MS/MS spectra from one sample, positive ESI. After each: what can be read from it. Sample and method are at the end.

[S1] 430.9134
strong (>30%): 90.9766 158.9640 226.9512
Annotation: Reads as salt cluster ion (C6H6O12Na7+). Confidence 0.84. RT = 9.7 min

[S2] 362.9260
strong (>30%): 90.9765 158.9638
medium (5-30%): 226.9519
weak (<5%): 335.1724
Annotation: Reads as salt cluster ion (C5H5O10Na6+). Confidence 0.94. RT = 9.7 min

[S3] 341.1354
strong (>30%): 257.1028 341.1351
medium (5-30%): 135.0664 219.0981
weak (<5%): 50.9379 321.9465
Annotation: Ion C16H17N6O3+, likely [M+H]+ of C16H16N6O3; structure open. Confidence 0.74. RT = 9.9 min.
Assigned peaks: 341.1351: C16H17N6O3+ (precursor); 257.1028: C13H13N4O2+ (C3H4N2O lost); 219.0981: C9H11N6O+ (C7H6O2 lost); 135.0664: C6H7N4+
Candidates for C16H16N6O3 [M+H]+, with the chance of each: clathridimine, CN1C(=N)NC(=Nc2nc(Cc3ccc4c(c3)OCO4)cn2C)C1=O, p=0.13; Cc1noc(CNc2ncc(Cc3ccc4c(c3)OCO4)c(N)n2)n1 (in silico), p=0.05; something else, p=0.82

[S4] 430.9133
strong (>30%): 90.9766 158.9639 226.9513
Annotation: Reads as salt cluster ion (C6H6O12Na7+). Confidence 0.84. RT = 10.1 min

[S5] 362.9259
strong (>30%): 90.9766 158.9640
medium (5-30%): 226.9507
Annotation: Reads as salt cluster ion (C5H5O10Na6+). Confidence 0.94. RT = 10.1 min

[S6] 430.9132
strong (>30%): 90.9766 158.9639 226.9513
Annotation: Reads as salt cluster ion (C6H6O12Na7+). Confidence 0.84. RT = 10.4 min

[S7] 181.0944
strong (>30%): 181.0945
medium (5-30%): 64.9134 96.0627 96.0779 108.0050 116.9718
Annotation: The ion is C7H14N2NaO2+. This scan alone may not settle the call. RT = 10.5 min

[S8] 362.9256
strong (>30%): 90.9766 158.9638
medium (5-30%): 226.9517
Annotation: Reads as salt cluster ion (C5H5O10Na6+). Confidence 0.94. RT = 10.5 min

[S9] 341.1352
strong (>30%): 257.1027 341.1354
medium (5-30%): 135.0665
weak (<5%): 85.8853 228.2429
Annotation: Best ion formula, uncertain: C16H17N6O3+. This scan alone may not settle the call. Confidence 0.72. RT = 10.5 min.
Assigned peaks: 341.1354: C16H17N6O3+ (precursor); 257.1027: C13H13N4O2+ (C3H4N2O lost); 135.0665: C6H7N4+
Candidates for C16H16N6O3 [M+H]+, with the chance of each: clathridimine, CN1C(=N)NC(=Nc2nc(Cc3ccc4c(c3)OCO4)cn2C)C1=O, p=0.16; Cc1noc(CNc2ncc(Cc3ccc4c(c3)OCO4)c(N)n2)n1 (in silico), p=0.03; something else, p=0.81

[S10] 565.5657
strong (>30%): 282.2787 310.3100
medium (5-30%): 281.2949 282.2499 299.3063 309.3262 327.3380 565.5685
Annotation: [M+H]+ of C36H72N2O2; probably N-[2-(hexadecanoylamino)ethyl]octadecanamide, CCCCCCCCCCCCCCCCCC(=O)NCCNC(=O)CCCCCCCCCCCCCCC or a near isomer. Likely class: Fatty Acyls. Confidence 0.73. RT = 10.6 min.
Assigned peaks: 565.5685: C36H73N2O2+ (precursor); 310.3100: C20H40NO+; 309.3262: C20H41N2+; 282.2787: C18H36NO+; 281.2949: C18H37N2+
Candidates for C36H72N2O2 [M+H]+, with the chance of each: N-[2-(hexadecanoylamino)ethyl]octadecanamide, CCCCCCCCCCCCCCCCCC(=O)NCCNC(=O)CCCCCCCCCCCCCCC, p=0.73; something else, p=0.27

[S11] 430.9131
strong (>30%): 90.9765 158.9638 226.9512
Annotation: Reads as salt cluster ion (C6H6O12Na7+). Confidence 0.84. RT = 10.8 min

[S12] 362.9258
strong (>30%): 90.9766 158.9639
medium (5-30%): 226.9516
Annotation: Reads as salt cluster ion (C5H5O10Na6+). Confidence 0.94. RT = 10.9 min

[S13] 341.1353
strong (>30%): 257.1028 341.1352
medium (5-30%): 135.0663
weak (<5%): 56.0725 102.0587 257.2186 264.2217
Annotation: Best ion formula, uncertain: C16H17N6O3+. This scan alone may not settle the call. Confidence 0.72. RT = 10.9 min.
Assigned peaks: 341.1352: C16H17N6O3+ (precursor); 257.1028: C13H13N4O2+ (C3H4N2O lost); 135.0663: C6H7N4+
Candidates for C16H16N6O3 [M+H]+, with the chance of each: clathridimine, CN1C(=N)NC(=Nc2nc(Cc3ccc4c(c3)OCO4)cn2C)C1=O, p=0.16; Cc1noc(CNc2ncc(Cc3ccc4c(c3)OCO4)c(N)n2)n1 (in silico), p=0.03; something else, p=0.81

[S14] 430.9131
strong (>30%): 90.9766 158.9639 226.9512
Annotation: Reads as salt cluster ion (C6H6O12Na7+). Confidence 0.84. RT = 11.2 min

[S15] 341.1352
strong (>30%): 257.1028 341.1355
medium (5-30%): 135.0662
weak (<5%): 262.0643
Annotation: Ion C16H17N6O3+, likely [M+H]+ of C16H16N6O3; structure open. Confidence 0.74. RT = 11.3 min.
Assigned peaks: 341.1355: C16H17N6O3+ (precursor); 257.1028: C13H13N4O2+ (C3H4N2O lost); 135.0662: C6H7N4+
Candidates for C16H16N6O3 [M+H]+, with the chance of each: clathridimine, CN1C(=N)NC(=Nc2nc(Cc3ccc4c(c3)OCO4)cn2C)C1=O, p=0.13; Cc1noc(CNc2ncc(Cc3ccc4c(c3)OCO4)c(N)n2)n1 (in silico), p=0.05; something else, p=0.82

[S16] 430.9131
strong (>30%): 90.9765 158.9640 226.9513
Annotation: Reads as salt cluster ion (C6H6O12Na7+). Confidence 0.84. RT = 11.5 min

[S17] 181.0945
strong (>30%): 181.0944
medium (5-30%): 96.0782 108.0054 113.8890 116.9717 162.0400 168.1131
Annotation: The ion is C7H14N2NaO2+. This scan alone may not settle the call. RT = 11.6 min

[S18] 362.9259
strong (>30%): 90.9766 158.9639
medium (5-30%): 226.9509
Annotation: Reads as salt cluster ion (C5H5O10Na6+). Confidence 0.94. RT = 11.6 min

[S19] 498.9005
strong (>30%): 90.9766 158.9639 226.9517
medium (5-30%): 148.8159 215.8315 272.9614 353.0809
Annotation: Reads as salt cluster ion (C7H3O10F6Na6+). Confidence 0.96. RT = 11.6 min

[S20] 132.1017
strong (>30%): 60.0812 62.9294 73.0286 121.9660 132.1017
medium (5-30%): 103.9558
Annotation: Ion C6H14NO2+, likely [M]+ of C6H14NO2; structure open. RT = 11.7 min

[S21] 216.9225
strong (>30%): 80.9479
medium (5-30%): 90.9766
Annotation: Reads as salt cluster ion (C2H2O4ClNa4+). Confidence 0.97. RT = 11.8 min

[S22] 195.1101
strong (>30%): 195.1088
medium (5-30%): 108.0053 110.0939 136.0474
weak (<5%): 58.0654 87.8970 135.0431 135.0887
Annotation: Best ion formula, uncertain: C8H16N2NaO2+. Confidence 0.72. RT = 11.8 min.
Assigned peaks: 195.1088: C8H16N2NaO2+ (precursor); 135.0887: C6H12N2Na+ (C2H4O2 lost); 110.0939: C5H13NNa+ (C3H3NO2 lost); 108.0053: C3H3NNaO2+ (C5H13N lost); 58.0654: C3H8N+ (C5H8NNaO2 lost)

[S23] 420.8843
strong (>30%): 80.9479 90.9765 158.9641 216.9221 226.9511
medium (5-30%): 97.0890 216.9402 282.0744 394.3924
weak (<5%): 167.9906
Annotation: Likely inorganic or metal-containing ion. Confidence 0.80. RT = 11.8 min

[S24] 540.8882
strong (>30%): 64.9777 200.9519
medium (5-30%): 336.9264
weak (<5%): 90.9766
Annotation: Likely inorganic or metal-containing ion. Confidence 0.80. RT = 11.8 min

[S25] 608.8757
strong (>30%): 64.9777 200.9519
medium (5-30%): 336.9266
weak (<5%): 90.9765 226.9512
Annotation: Likely inorganic or metal-containing ion. Confidence 0.80. RT = 11.8 min

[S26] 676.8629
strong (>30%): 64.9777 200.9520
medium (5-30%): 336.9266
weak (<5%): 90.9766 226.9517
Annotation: Likely inorganic or metal-containing ion. Confidence 0.80. RT = 11.9 min

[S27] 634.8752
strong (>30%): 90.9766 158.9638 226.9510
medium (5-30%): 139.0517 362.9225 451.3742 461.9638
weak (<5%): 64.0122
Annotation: Likely inorganic or metal-containing ion. Confidence 0.80. RT = 11.9 min

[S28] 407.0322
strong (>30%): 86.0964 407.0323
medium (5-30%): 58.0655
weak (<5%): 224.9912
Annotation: Best ion formula, uncertain: C15H25Br2N2O+. Confidence 0.51. RT = 11.9 min.
Assigned peaks: 407.0323: C15H25Br2N2O+ (precursor); 86.0964: C5H12N+; 58.0655: C3H8N+
Candidates for C15H24Br2N2O [M+H]+, with the chance of each: Aplysamine-1, CN(C)CCCOc1c(Br)cc(CCN(C)C)cc1Br, p=0.22; CNCCCc1cc(Br)c(OCCCN(C)C)c(Br)c1 (in silico), p=0.04; something else, p=0.74

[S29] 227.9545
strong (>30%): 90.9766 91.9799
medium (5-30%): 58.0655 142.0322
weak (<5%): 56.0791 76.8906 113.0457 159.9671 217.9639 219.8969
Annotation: Likely inorganic or metal-containing ion. Confidence 0.80. RT = 11.9 min

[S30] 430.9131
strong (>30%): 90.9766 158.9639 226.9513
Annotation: Reads as salt cluster ion (C6H6O12Na7+). Confidence 0.84. RT = 11.9 min

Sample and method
Source given for the study: environmental samples
MS platform: Q Exactive
Preparation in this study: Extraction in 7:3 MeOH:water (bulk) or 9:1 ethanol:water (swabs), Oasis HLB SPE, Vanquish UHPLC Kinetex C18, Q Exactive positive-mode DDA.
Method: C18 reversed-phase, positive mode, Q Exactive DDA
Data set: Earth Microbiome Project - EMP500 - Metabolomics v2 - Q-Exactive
